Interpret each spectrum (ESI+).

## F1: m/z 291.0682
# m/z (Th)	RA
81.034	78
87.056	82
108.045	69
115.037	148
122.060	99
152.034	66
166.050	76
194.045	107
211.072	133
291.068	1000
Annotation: Losses from the precursor: C6H8O6 to 115.037. Fragments with one fitting formula: 108.045 C6H6NO+, 87.056 C3H7N2O+, 81.034 C5H5O+. No formula scored well. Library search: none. tR 117 s.

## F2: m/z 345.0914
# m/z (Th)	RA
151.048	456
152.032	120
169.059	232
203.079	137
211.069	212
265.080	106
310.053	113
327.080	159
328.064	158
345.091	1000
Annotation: Losses from the precursor: NH3 to 328.064, H2O to 327.080, H2O + NH3 to 310.053, C6H8O6 to 169.059. Best ion formula, uncertain: C11H18N2NaO9+. (p = 0.59). tR 117 s.
Chance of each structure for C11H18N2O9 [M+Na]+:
  NC(=O)CCC(NC1OC(C(=O)O)C(O)C(O)C1O)C(=O)O (in silico) 0.11
  not listed 0.89

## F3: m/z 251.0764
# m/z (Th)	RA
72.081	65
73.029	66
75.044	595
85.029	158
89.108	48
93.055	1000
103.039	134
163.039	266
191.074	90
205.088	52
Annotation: Losses from the precursor: C6H8O6 to 75.044. Peaks explained: 103.039 C4H7O3+, 93.055 C3H9O3+, 85.029 C4H5O2+, 75.044 C3H7O2+, 73.029 C3H5O2+. Best ion formula, uncertain: C9H15O8+. (p = 0.76). tR 120 s.
Chance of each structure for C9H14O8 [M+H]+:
  O=C1OC(C(O)CO)C(OCC(O)CO)=C1O 0.19
  O=C1OC(C(O)CO)C(O)=C1OCC(O)CO 0.12
  O=C1OC(C(CO)OCC(O)CO)C(O)=C1O 0.05
  not listed 0.64

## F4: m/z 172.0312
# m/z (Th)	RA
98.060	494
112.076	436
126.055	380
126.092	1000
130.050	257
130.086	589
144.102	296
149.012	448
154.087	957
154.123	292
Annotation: Fragments with one fitting formula: 126.055 C6H8NO2+, 98.060 C5H8NO+. No formula scored well. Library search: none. tR 121 s.

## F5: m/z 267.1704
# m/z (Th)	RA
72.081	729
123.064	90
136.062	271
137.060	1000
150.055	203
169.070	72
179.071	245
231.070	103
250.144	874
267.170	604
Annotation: Losses from the precursor: NH3 to 250.144. Assigned ions: 250.144 C14H20NO3+, 179.071 C10H11O3+, 137.060 C8H9O2+, 72.081 C4H10N+. [M+H]+ of C14H22N2O3; a weak lead is COc1cc(CCC(=O)NCCCCN)ccc1O or something close to it. (p = 0.53). tR 122 s.
Chance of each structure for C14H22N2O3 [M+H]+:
  COc1cc(CCC(=O)NCCCCN)ccc1O 0.44
  not listed 0.56

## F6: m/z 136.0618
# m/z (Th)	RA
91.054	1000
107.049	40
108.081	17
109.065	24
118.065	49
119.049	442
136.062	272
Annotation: The ion is C5H6N5+. Much of the strong signal is not assigned to this ion. tR 123 s.

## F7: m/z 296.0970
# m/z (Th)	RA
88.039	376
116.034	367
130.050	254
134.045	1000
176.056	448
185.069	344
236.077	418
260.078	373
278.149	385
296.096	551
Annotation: Losses from the precursor: C2H4O2 to 236.077, C6H10O5 to 134.045, C6H12O6 to 116.034. Fragments with one fitting formula: 130.050 C5H8NO3+, 116.034 C4H6NO3+, 88.039 C3H6NO2+. No formula scored well. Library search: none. tR 127 s.

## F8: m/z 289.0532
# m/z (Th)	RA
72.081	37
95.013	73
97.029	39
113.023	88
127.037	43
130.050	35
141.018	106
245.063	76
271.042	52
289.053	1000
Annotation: Losses from the precursor: H2O to 271.042, CO2 to 245.063. Likely formula C9H14O9 ([M+Na]+, ion C9H14NaO9+). A better scan would help confirm this. (p = 0.90). tR 128 s.
Chance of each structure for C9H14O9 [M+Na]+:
  O=C(O)CC(=O)OCC1OC(O)C(O)C(O)C1O 0.19
  O=CC(O)C(O)C(O)C(O)COC(=O)CC(=O)O 0.04
  not listed 0.77

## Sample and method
Source: Solanum lycopersicum
Mass spectrometer: Q Exactive
Preparation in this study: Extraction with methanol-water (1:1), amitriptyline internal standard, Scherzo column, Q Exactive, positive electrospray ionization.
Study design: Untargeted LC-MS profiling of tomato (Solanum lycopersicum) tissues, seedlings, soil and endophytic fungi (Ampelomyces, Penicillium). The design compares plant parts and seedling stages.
Material: Core
Method: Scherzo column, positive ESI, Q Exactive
Extract: methanol-water (1:1)
Title: Tomato Endophyte Positive Mode
